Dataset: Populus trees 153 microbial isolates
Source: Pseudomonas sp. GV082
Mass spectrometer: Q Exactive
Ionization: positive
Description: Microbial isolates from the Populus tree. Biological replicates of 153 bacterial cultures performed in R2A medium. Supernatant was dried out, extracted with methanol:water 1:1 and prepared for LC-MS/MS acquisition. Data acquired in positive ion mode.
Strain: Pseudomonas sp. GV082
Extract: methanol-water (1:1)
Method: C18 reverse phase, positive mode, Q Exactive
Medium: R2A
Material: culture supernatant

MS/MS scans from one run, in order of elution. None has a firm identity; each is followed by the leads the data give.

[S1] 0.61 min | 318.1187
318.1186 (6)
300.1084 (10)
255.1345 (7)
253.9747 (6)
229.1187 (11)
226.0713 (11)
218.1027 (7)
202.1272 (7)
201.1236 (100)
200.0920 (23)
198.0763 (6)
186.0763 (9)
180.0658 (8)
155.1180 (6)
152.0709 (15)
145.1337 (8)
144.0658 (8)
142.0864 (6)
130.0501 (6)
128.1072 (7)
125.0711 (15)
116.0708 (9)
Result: Ion formula C13H20NO8+; adduct and structure open. This scan alone may not settle the call. Some main peaks are unassigned, so the spectrum may be mixed.

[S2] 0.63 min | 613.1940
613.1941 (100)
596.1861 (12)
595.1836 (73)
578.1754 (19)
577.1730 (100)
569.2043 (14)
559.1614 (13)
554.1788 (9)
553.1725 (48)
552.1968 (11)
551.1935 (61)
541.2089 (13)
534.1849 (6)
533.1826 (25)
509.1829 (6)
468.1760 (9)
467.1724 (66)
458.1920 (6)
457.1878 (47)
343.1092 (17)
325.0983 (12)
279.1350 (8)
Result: Losses from the precursor: H2O to 595.1836, 2 H2O to 577.1730, CO2 to 569.2043, C2H4O2 to 553.1725. Candidate ion formulas, none certain: C29H30FN4O10+, score 0.33; C27H32F3N4O7S+, score 0.33; C29H33ClF3N2O7+, score 0.33.

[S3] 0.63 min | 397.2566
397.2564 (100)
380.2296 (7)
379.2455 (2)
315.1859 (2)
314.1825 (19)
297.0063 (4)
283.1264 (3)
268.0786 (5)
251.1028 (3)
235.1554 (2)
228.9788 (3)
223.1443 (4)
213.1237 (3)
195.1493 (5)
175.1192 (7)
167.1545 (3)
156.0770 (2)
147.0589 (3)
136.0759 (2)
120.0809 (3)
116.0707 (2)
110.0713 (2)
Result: Losses from the precursor: NH3 to 380.2296, H2O to 379.2455. Peaks explained: 380.2296 C18H30N5O4+, 314.1825 C13H24N5O4+, 195.1493 C11H19N2O+, 175.1192 C6H15N4O2+. Ion formula probably C18H33N6O4+. Estimated probability 0.76.

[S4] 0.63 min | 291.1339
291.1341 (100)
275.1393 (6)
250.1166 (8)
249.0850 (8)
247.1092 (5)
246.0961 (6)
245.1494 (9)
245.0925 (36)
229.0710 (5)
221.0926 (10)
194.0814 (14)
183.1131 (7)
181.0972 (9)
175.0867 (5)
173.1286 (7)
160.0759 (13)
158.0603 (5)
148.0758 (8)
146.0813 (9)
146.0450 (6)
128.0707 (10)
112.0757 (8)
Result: Losses from the precursor: C2H6O to 245.0925. Assigned ions: 245.0925 C13H13N2O3+, 194.0814 C10H12NO3+. Likely formula C15H18N2O4 ([M+H]+, ion C15H19N2O4+). Estimated probability 0.77.
Structure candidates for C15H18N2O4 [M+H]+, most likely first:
- 2-(butanoylamino)-3-(5-hydroxy-1H-indol-3-yl)propanoic acid, CCCC(=O)NC(Cc1c[nH]c2ccc(O)cc12)C(=O)O 43%
- other 57%

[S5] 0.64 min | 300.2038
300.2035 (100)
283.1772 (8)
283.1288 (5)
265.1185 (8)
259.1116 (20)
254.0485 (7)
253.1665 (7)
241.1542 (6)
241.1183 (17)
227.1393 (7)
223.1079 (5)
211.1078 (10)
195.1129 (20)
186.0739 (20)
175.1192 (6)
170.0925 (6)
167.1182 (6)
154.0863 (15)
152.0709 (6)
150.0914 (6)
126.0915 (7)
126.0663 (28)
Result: Losses from the precursor: NH3 to 283.1772. Fragments with one fitting formula: 150.0914 C9H12NO+, 126.0915 C7H12NO+, 126.0663 C5H8N3O+.

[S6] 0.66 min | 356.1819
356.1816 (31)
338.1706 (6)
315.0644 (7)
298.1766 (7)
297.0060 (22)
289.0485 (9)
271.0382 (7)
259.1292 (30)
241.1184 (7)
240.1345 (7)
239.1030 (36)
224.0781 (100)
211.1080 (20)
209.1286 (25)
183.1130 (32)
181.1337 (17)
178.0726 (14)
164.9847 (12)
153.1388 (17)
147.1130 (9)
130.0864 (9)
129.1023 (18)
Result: Fragments: 239.1030 C11H15N2O4+, 183.1130 C9H15N2O2+. Likely formula C16H25N3O6 ([M+H]+, ion C16H26N3O6+). Estimated probability 0.96.

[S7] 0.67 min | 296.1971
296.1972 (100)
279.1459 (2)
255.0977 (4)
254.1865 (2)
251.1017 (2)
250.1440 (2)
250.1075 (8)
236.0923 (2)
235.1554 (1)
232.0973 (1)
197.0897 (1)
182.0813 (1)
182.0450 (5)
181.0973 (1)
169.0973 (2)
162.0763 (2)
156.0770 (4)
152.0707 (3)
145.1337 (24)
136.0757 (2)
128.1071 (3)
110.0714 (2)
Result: Fragments: 156.0770 C6H10N3O2+, 152.0707 C8H10NO2+, 145.1337 C7H17N2O+. Likely formula C15H25N3O3 ([M+H]+, ion C15H26N3O3+). Estimated probability 0.82.

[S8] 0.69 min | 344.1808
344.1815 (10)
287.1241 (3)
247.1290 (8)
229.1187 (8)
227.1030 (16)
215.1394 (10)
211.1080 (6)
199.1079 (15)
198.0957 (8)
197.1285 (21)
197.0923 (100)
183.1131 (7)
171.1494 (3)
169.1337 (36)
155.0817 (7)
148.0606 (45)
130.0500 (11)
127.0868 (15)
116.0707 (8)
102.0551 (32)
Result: Losses from the precursor: C5H7NO3 to 215.1394. Assigned ions: 197.0923 C9H13N2O3+, 148.0606 C5H10NO4+. Tentatively Pro-Val-Glu, CC(C)C(NC(=O)C1CCCN1)C(=O)NC(CCC(=O)O)C(=O)O or a related isomer (C15H25N3O6, [M+H]+). Estimated probability 0.51.

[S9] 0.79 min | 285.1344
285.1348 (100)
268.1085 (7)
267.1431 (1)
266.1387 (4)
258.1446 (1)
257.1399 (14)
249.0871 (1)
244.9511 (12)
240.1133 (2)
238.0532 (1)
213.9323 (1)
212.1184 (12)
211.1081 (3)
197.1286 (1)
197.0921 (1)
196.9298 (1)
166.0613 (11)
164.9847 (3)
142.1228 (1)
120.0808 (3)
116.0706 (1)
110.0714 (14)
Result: Losses from the precursor: NH3 to 268.1085, CO to 257.1399, CH3NO to 240.1133. Main product ions: 268.1085 C15H14N3O2+, 257.1399 C14H17N4O+, 212.1184 C13H14N3+, 166.0613 C7H8N3O2+, 120.0808 C8H10N+, 110.0714 C5H8N3+. Tentatively CYCLO(-HIS-PHE), O=C1NC(Cc2cnc[nH]2)C(=O)NC1Cc1ccccc1 or a related isomer (C15H16N4O2, [M+H]+). Estimated probability 0.62.
Structure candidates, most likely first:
- CYCLO(-HIS-PHE), O=C1NC(Cc2cnc[nH]2)C(=O)NC1Cc1ccccc1 as [M+H]+ 62%
- Phe-his, NC(Cc1ccccc1)C(=O)NC(Cc1cnc[nH]1)C(=O)O as [M+H-H2O]+ 7%
- other 31%

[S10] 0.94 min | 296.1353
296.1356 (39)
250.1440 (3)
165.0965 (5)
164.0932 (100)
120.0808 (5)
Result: Losses from the precursor: C5H8O4 to 164.0932. Fragments: 164.0932 C7H10N5+, 120.0808 C8H10N+. Tentatively n6-ethyladenosine, CCNc1ncnc2c1ncn2C1OC(CO)C(O)C1O or a related isomer (C12H17N5O4, [M+H]+). Estimated probability 0.60.
Structure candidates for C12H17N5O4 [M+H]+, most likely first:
- N6,N6-Dimethyladenosine, CN(C)c1ncnc2c1ncn2C1OC(CO)C(O)C1O 30%
- n6-ethyladenosine, CCNc1ncnc2c1ncn2C1OC(CO)C(O)C1O 3%
- other 67%

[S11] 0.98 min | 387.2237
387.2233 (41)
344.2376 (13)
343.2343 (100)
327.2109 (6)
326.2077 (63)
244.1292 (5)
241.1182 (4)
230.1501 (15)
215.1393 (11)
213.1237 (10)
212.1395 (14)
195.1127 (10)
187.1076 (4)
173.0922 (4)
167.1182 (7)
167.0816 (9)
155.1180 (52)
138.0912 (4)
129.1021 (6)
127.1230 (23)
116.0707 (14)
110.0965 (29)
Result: Losses from the precursor: CO2 to 343.2343. Likely formula C17H30N4O6 ([M+H]+, ion C17H31N4O6+). This scan alone may not settle the call. Estimated probability 0.80.

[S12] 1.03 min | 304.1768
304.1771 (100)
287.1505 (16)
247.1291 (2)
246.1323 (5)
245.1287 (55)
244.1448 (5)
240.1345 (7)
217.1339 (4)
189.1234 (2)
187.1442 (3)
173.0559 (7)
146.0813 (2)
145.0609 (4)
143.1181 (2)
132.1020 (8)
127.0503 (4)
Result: Losses from the precursor: NH3 to 287.1505. Peaks explained: 287.1505 C15H19N4O2+, 245.1287 C14H17N2O2+, 244.1448 C14H18N3O+, 132.1020 C6H14NO2+. Tentatively N=C(N)NCCCC1NC(=O)C(Cc2ccccc2)NC1=O or a related isomer (C15H21N5O2, [M+H]+). Estimated probability 0.63.
Structure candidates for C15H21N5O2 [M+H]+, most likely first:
- N=C(N)NCCCC1NC(=O)C(Cc2ccccc2)NC1=O 63%
- other 37%

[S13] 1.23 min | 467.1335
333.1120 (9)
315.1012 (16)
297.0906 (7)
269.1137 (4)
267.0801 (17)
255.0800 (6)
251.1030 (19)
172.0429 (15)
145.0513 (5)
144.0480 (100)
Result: Candidate ion formulas, none certain: C17H27N2O11S+, score 0.30.

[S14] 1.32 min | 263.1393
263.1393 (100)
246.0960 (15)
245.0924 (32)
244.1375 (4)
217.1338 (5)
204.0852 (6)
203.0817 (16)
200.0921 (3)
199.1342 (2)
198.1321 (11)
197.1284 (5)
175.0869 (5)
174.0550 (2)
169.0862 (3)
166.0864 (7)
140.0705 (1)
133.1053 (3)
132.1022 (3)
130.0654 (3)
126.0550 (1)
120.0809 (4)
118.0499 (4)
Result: Losses from the precursor: CH2O2 to 217.1338. Fragments: 217.1338 C13H17N2O+, 203.0817 C11H11N2O2+, 197.1284 C10H17N2O2+, 175.0869 C10H11N2O+, 166.0864 C9H12NO2+, 120.0809 C8H10N+. Ion formula probably C14H19N2O3+.

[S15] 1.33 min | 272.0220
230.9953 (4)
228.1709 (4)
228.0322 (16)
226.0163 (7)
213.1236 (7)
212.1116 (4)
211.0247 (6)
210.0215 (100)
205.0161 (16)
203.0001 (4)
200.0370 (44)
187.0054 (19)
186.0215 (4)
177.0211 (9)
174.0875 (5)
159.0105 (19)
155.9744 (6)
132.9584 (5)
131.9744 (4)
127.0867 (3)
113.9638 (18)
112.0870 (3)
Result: Probably not a sample metabolite as such: iron adduct ion, FeC9H14NO5+. Estimated probability 0.84.

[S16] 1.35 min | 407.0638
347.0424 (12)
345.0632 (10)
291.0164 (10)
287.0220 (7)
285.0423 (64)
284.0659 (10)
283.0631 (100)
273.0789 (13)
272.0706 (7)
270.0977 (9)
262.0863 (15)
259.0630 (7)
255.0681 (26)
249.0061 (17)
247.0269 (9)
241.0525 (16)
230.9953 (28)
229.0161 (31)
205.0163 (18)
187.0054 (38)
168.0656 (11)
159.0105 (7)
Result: Probably not a sample metabolite as such: iron adduct ion, FeC14H23O10+. Estimated probability 0.87.

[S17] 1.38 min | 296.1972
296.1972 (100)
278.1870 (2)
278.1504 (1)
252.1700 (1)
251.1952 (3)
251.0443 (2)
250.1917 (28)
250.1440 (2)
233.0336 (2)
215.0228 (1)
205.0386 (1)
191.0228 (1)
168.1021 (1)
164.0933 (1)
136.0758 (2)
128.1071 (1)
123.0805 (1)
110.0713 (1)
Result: Losses from the precursor: CH2O2 to 250.1917. Peaks explained: 278.1870 C15H24N3O2+, 250.1917 C14H24N3O+, 250.1440 C14H20NO3+, 136.0758 C8H10NO+. Likely formula C15H25N3O3 ([M+H]+, ion C15H26N3O3+). Estimated probability 0.90.
Structure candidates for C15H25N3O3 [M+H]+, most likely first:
- His-C9:0, CCCCCCCCC(=O)NC(Cc1ncc[nH]1)C(=O)O 10%
- 3-(1H-imidazol-5-yl)-2-(nonanoylamino)propanoic acid, CCCCCCCCC(=O)NC(Cc1cnc[nH]1)C(=O)O (in silico) 4%
- other 86%

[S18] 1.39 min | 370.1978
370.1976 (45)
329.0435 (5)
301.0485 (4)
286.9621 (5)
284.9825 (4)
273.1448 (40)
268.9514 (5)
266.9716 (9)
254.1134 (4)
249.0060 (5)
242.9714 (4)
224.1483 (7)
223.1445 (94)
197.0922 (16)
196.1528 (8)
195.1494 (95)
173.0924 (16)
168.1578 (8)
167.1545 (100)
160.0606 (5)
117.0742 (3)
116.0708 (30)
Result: Peaks explained: 223.1445 C12H19N2O2+, 195.1494 C11H19N2O+, 167.1545 C10H19N2+. Ion formula probably C17H28N3O6+. Estimated probability 0.61.

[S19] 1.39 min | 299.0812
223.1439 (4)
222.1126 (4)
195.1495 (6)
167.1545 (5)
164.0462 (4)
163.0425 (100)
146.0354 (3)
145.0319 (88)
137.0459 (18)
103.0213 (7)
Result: Assigned ions: 163.0425 C6H11O3S+, 145.0319 C6H9O2S+. Tentatively 5'-Methylthioinosine, CSCC1OC(n2cnc3c(=O)[nH]cnc32)C(O)C1O or a related isomer (C11H14N4O4S, [M+H]+). Estimated probability 0.65.
Structure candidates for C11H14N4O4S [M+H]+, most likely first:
- 5'-Methylthioinosine, CSCC1OC(n2cnc3c(=O)[nH]cnc32)C(O)C1O 26%
- CSC1OC(Cn2cnc3c(=O)[nH]cnc32)C(O)C1O 4%
- CSC1C(O)C(CO)OC1n1cnc2c(=O)[nH]cnc21 3%
- other 67%

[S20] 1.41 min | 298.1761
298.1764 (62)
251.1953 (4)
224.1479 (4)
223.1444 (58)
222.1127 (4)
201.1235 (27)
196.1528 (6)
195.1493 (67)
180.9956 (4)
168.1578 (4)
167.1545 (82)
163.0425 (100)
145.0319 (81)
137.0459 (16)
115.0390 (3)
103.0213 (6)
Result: Losses from the precursor: C2H5NO2 to 223.1444. Main product ions: 223.1444 C12H19N2O2+, 222.1127 C12H16NO3+, 201.1235 C9H17N2O3+, 195.1493 C11H19N2O+, 167.1545 C10H19N2+. Ion formula probably C14H24N3O4+. Estimated probability 0.52.

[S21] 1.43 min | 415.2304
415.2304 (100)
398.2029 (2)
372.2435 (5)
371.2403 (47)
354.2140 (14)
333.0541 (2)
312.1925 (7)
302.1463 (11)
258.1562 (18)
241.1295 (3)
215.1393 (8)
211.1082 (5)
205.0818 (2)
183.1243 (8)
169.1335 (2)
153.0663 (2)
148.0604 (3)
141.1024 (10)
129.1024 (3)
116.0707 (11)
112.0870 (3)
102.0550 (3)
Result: Losses from the precursor: CO2 to 371.2403. Candidate ion formulas, none certain: C17H31N6O6+, score 0.61. If right, neutral C17H30N6O6, [M+H]+. If C17H31N6O6+: peaks explained: 371.2403 C16H31N6O4+, 258.1562 C10H20N5O3+.

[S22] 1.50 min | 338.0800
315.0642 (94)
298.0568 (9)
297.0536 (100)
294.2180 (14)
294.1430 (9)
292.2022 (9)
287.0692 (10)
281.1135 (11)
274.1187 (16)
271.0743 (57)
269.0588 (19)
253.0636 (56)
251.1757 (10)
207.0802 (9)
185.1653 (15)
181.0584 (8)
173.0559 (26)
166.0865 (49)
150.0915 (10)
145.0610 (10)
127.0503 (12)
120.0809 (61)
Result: Fragments with one fitting formula: 173.0559 C6H9N2O4+, 127.0503 C5H7N2O2+, 120.0809 C8H10N+. Commonly read as 120.0809 (phenylalanine immonium), though other structures fit.
